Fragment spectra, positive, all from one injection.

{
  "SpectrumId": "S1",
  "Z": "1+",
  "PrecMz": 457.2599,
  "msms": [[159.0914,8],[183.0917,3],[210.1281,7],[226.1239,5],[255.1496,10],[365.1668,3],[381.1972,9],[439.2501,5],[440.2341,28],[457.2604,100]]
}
Formula: undetermined. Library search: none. Observed at 180 s.

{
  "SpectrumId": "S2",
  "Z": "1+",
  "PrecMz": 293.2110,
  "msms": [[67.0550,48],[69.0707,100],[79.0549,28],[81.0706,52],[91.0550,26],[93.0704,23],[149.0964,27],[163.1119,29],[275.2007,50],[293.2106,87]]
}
Small ions: 163.1119 C11H15O+, 149.0964 C10H13O+, 93.0704 C7H9+, 79.0549 C6H7+. Formula: undetermined. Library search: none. Observed at 180 s.

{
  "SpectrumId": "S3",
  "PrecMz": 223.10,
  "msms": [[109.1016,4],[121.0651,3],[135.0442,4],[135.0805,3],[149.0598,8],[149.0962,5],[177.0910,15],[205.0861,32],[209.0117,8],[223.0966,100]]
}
Small ions: 109.1016 C8H13+. Formula: undetermined. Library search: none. Observed at 181 s.

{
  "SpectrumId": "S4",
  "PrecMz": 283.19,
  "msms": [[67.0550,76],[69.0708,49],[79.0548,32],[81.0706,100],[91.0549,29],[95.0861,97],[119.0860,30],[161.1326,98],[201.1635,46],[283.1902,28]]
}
Small ions: 161.1326 C12H17+, 119.0860 C9H11+, 95.0861 C7H11+, 79.0548 C6H7+. Formula: undetermined. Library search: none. Observed at 181 s.

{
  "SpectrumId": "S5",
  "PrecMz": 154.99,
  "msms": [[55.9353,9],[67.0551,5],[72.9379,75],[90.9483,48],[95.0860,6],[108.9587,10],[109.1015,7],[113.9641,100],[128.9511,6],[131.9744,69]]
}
Likely inorganic or metal-containing ion. Estimated probability 0.80. Observed at 181 s.

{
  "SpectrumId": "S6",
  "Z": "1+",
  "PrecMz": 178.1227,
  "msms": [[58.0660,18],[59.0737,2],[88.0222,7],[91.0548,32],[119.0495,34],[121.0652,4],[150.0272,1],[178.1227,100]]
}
Small ions: 121.0652 C8H9O+, 91.0548 C7H7+. Possible markers: 91.0548 (benzyl or tropylium). Formula: undetermined. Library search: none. Observed at 182 s.

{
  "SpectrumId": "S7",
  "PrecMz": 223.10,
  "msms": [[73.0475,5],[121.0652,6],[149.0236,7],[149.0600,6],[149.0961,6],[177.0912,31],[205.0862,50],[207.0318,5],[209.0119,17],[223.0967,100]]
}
Formula: undetermined. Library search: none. Observed at 183 s.

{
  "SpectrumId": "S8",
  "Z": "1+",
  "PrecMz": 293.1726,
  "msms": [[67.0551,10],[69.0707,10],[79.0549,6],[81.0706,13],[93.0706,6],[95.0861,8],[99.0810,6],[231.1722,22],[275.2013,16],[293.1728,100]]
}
Small ions: 99.0810 C6H11O+, 95.0861 C7H11+. Formula: undetermined. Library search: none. Observed at 183 s.

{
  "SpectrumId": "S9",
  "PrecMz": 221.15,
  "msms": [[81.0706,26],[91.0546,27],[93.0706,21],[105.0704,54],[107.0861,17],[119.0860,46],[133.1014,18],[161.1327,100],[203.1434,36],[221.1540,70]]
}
Formula: undetermined. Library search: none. Observed at 183 s.

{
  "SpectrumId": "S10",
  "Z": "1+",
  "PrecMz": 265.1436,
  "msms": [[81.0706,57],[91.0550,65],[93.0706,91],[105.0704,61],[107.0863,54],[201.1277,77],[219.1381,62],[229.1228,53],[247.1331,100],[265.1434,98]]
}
Small ions: 105.0704 C8H9+. Formula: undetermined. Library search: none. Observed at 183 s.

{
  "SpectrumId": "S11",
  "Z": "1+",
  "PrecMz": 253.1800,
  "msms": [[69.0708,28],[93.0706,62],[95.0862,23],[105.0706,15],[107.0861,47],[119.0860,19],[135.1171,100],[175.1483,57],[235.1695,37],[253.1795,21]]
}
Small ions: 135.1171 C10H15+, 119.0860 C9H11+, 107.0861 C8H11+, 105.0706 C8H9+, 95.0862 C7H11+. Formula: undetermined. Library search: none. Observed at 184 s.

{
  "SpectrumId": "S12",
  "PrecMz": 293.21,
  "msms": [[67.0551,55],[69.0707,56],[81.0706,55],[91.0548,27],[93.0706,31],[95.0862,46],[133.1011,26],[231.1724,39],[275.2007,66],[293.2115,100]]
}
Small ions: 133.1011 C10H13+, 95.0862 C7H11+, 91.0548 C7H7+. Possible markers: 91.0548 (benzyl or tropylium). Formula: undetermined. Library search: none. Observed at 184 s.

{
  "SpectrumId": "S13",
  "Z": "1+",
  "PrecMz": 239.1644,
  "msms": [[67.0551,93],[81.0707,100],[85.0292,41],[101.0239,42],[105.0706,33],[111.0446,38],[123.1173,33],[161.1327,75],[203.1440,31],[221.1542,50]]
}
Small ions: 161.1327 C12H17+, 123.1173 C9H15+, 111.0446 C6H7O2+, 101.0239 C4H5O3+. Formula: undetermined. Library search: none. Observed at 184 s.

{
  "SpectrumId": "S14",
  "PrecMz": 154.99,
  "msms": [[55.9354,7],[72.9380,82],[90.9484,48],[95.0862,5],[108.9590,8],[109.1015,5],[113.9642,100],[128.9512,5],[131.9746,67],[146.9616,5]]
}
Likely inorganic or metal-containing ion. Estimated probability 0.80. Observed at 185 s.

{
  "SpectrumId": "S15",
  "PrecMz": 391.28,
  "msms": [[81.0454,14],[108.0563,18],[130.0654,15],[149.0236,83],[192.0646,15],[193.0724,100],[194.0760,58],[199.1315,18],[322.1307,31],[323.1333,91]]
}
Small ions: 130.0654 C9H8N+, 108.0563 C5H6N3+. Formula: undetermined. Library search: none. Observed at 185 s.

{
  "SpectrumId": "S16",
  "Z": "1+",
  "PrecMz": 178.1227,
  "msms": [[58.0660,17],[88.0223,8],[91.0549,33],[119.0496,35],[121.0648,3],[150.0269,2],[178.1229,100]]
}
Small ions: 121.0648 C8H9O+. Formula: undetermined. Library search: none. Observed at 185 s.

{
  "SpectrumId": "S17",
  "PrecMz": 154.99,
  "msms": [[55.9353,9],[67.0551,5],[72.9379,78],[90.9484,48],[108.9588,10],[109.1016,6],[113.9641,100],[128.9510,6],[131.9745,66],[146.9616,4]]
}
Likely inorganic or metal-containing ion. Estimated probability 0.80. Observed at 187 s.

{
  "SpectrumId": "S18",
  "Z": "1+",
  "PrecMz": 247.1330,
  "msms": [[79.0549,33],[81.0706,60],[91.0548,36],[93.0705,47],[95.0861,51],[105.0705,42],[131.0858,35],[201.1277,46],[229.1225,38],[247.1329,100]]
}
Small ions: 131.0858 C10H11+, 105.0705 C8H9+, 95.0861 C7H11+, 93.0705 C7H9+, 91.0548 C7H7+. Possible markers: 91.0548 (benzyl or tropylium). Formula: undetermined. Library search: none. Observed at 187 s.

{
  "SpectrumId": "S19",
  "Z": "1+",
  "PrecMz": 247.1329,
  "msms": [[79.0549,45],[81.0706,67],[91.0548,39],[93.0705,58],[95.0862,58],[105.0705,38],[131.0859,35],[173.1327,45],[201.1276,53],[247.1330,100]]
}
Small ions: 173.1327 C13H17+, 131.0859 C10H11+, 105.0705 C8H9+, 95.0862 C7H11+, 93.0705 C7H9+, 91.0548 C7H7+. Possible markers: 91.0548 (benzyl or tropylium). Formula: undetermined. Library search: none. Observed at 189 s.

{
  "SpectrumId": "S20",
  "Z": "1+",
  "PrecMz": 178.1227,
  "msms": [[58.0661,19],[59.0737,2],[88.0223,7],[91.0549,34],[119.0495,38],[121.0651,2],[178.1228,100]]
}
Small ions: 121.0651 C8H9O+. Formula: undetermined. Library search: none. Observed at 190 s.

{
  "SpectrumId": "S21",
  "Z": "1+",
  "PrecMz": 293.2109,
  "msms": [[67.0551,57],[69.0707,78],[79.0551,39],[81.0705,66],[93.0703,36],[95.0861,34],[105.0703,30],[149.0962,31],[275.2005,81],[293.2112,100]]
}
Small ions: 149.0962 C10H13O+, 105.0703 C8H9+, 95.0861 C7H11+, 93.0703 C7H9+. Formula: undetermined. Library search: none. Observed at 191 s.

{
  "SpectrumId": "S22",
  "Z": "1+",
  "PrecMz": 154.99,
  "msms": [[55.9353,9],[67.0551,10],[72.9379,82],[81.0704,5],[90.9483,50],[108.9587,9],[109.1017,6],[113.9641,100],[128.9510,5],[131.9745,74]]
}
Likely inorganic or metal-containing ion. Estimated probability 0.80. Observed at 191 s.

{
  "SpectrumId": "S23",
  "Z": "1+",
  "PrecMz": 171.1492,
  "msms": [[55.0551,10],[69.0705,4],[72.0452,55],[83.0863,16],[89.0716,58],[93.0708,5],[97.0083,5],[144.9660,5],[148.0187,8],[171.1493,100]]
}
Small ions: 89.0716 C3H9N2O+. Formula: undetermined. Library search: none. Observed at 192 s.

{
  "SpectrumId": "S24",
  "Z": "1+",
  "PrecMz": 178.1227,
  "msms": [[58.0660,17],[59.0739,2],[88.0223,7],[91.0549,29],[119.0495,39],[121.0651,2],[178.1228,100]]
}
Small ions: 121.0651 C8H9O+, 91.0549 C7H7+. Possible markers: 91.0549 (benzyl or tropylium). Formula: undetermined. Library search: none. Observed at 192 s.

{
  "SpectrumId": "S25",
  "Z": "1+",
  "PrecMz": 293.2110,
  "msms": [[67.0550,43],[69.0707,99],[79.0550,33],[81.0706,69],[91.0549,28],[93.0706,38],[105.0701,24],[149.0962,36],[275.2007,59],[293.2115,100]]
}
Small ions: 149.0962 C10H13O+, 105.0701 C8H9+, 91.0549 C7H7+. Possible markers: 91.0549 (benzyl or tropylium). Formula: undetermined. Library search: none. Observed at 193 s.

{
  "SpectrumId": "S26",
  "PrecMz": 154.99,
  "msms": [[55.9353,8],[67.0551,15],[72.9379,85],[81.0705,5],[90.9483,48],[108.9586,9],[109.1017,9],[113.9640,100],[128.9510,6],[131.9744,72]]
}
Likely inorganic or metal-containing ion. Estimated probability 0.80. Observed at 193 s.

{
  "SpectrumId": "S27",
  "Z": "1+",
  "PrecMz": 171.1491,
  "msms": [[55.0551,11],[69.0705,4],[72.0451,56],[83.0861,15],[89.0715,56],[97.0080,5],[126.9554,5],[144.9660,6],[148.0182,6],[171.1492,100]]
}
Small ions: 89.0715 C3H9N2O+, 83.0861 C6H11+, 69.0705 C5H9+. Formula: undetermined. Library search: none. Observed at 194 s.

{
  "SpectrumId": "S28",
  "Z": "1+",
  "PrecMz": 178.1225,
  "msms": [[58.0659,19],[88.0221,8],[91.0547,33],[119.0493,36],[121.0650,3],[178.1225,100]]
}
Small ions: 121.0650 C8H9O+, 91.0547 C7H7+. Possible markers: 91.0547 (benzyl or tropylium). Formula: undetermined. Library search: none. Observed at 195 s.

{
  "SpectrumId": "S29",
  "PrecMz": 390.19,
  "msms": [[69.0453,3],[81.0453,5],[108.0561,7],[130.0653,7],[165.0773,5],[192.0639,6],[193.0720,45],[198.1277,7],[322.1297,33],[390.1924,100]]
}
Small ions: 130.0653 C9H8N+, 108.0561 C5H6N3+, 81.0453 C4H5N2+, 69.0453 C3H5N2+. Possible markers: 130.0653 (indole methylene). Formula: undetermined. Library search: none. Observed at 195 s.

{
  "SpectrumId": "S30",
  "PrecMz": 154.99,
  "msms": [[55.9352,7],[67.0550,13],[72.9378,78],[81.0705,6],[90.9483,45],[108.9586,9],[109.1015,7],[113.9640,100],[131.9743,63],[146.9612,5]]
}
Likely inorganic or metal-containing ion. Estimated probability 0.80. Observed at 196 s.

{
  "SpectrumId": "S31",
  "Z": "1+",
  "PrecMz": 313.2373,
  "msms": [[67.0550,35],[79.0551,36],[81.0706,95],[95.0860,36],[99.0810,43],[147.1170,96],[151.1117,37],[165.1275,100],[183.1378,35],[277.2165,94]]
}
Small ions: 165.1275 C11H17O+, 151.1117 C10H15O+, 99.0810 C6H11O+, 95.0860 C7H11+. Formula: undetermined. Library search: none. Observed at 198 s.

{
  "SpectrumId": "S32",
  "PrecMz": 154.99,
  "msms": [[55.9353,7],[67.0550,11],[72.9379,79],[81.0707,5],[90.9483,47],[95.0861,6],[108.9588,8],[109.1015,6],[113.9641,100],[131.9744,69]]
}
Likely inorganic or metal-containing ion. Estimated probability 0.80. Observed at 199 s.

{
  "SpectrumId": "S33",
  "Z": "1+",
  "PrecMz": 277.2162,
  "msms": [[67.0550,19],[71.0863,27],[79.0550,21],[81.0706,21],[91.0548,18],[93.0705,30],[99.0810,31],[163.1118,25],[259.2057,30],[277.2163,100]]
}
Small ions: 163.1118 C11H15O+, 99.0810 C6H11O+, 93.0705 C7H9+, 91.0548 C7H7+. Possible markers: 91.0548 (benzyl or tropylium). Formula: undetermined. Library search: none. Observed at 200 s.

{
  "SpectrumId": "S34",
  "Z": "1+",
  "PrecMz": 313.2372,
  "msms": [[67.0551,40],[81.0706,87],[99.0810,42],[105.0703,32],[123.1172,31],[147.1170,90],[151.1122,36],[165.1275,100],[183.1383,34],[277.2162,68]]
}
Small ions: 165.1275 C11H17O+, 151.1122 C10H15O+, 123.1172 C9H15+, 105.0703 C8H9+, 99.0810 C6H11O+. Formula: undetermined. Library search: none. Observed at 200 s.

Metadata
Source: Penicillium expansum
Instrument: Q Exactive Plus
Preparation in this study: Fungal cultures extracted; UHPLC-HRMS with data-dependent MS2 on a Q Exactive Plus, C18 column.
Method: UHPLC-HRMS ddMS2 C18 Q Exactive Plus
Title: environmental fungi dataset 01
Keywords: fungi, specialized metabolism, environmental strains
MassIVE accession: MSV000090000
